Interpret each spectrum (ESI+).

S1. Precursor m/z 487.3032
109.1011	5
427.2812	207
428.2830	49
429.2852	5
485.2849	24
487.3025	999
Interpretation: Ion C27H44NaO6+, likely [M+Na]+ of C27H44O6; structure open. This ion alone may not settle the call. Confidence 0.73. Retention time: 10.5 min.
Annotated peaks: 427.2812 C25H40NaO4+ | 487.3025 C27H44NaO6+ (precursor)

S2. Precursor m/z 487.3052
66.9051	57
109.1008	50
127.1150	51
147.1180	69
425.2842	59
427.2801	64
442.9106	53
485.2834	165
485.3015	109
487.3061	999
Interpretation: Fragments with one fitting formula: 109.1008 C8H13+. Retention time: 10.7 min.

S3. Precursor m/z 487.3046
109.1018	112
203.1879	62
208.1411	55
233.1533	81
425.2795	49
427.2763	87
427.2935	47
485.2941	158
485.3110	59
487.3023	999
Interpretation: Ion formula probably C29H43O6+. Retention time: 10.7 min.

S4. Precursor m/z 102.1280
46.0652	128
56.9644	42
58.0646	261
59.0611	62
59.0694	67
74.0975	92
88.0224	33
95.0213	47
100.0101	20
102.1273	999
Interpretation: Tentatively Triethylamine, CCN(CC)CC (C6H15N, [M+H]+). Likely class: Organonitrogen compounds. Confidence 0.64. Retention time: 10.5 min.
Annotated peaks: 46.0652 C2H8N+ | 58.0646 C3H8N+ | 102.1273 C6H16N+ (precursor)
Structure candidates for C6H15N [M+H]+, most likely first: 0.64 Triethylamine, CCN(CC)CC | 0.36 not listed

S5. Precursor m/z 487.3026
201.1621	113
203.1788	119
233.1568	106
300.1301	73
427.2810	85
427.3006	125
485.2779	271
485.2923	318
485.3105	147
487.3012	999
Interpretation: No confident match or formula. Retention time: 10.7 min.

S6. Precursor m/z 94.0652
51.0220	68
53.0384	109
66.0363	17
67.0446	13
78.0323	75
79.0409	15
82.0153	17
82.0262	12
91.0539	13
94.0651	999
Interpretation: Ion formula C6H8N+; adduct and structure open. A better scan would help confirm this. Confidence 0.97. Retention time: 10.4 min.
Annotated peaks: 51.0220 C4H3+ | 53.0384 C4H5+ | 79.0409 C5H5N+• | 94.0651 C6H8N+ (precursor)

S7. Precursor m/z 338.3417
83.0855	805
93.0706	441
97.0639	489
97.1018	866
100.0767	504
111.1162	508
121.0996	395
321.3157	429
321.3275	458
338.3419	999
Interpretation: Ion C22H44NO+, likely [M+H]+ of C22H43NO; structure open. Likely class: Fatty Acyls. Confidence 0.94. Retention time: 10.5 min.
Annotated peaks: 83.0855 C6H11+ | 93.0706 C7H9+ | 97.0639 C6H9O+ | 97.1018 C7H13+ | 111.1162 C8H15+ | 321.3157 C22H41O+ | 338.3419 C22H44NO+ (precursor)

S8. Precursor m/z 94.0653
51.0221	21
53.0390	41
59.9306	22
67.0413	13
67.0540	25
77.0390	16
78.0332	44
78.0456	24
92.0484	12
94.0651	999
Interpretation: Ion formula probably C6H8N+. Confidence 0.89. Retention time: 10.6 min.
Annotated peaks: 51.0221 C4H3+ | 53.0390 C4H5+ | 67.0540 C5H7+ | 77.0390 C6H5+ | 78.0332 C5H4N+ | 78.0456 C6H6+• | 94.0651 C6H8N+ (precursor)

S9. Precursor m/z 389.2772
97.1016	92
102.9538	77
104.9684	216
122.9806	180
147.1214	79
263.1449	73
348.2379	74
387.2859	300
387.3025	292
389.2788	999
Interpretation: Fragments with one fitting formula: 97.1016 C7H13+. Retention time: 10.6 min.

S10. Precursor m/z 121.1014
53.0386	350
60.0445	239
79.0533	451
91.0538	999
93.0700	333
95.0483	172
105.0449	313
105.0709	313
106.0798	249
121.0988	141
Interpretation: Ion formula C9H13+; adduct and structure open. A better scan would help confirm this. Confidence 0.94. Retention time: 10.6 min.
Annotated peaks: 53.0386 C4H5+ | 79.0533 C6H7+ | 91.0538 C7H7+ | 93.0700 C7H9+

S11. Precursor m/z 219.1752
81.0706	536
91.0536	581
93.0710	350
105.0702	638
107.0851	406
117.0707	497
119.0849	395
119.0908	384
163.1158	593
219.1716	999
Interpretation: Fragments with one fitting formula: 119.0849 C9H11+, 107.0851 C8H11+, 105.0702 C8H9+, 91.0536 C7H7+. Retention time: 10.3 min.

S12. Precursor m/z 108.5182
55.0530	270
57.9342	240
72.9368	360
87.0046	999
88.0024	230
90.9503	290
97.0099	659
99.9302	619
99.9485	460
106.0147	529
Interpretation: Unassigned. Retention time: 10.7 min.

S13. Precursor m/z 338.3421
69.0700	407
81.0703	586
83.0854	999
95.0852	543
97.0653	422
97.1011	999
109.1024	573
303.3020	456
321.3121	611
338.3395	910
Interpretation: Ion C22H44NO+, likely [M+H]+ of C22H43NO; structure open. Likely class: Fatty Acyls. Confidence 0.94. Retention time: 10.5 min.
Annotated peaks: 69.0700 C5H9+ | 81.0703 C6H9+ | 83.0854 C6H11+ | 95.0852 C7H11+ | 97.0653 C6H9O+ | 97.1011 C7H13+ | 338.3395 C22H44NO+ (precursor)

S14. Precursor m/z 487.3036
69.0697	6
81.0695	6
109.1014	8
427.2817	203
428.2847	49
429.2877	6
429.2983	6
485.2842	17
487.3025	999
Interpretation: Ion formula probably C27H44NaO6+. This ion alone may not settle the call. Confidence 0.71. Retention time: 10.4 min.
Annotated peaks: 427.2817 C25H40NaO4+ | 487.3025 C27H44NaO6+ (precursor)

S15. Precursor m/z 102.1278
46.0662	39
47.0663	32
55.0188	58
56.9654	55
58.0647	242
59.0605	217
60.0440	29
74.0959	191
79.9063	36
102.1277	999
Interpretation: Ion formula C6H16N+; adduct and structure open. A better scan would help confirm this. Retention time: 10.7 min.

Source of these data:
Organism: Dictyotales
Acquired on: UHPLC-ESI-MS qTof
Preparation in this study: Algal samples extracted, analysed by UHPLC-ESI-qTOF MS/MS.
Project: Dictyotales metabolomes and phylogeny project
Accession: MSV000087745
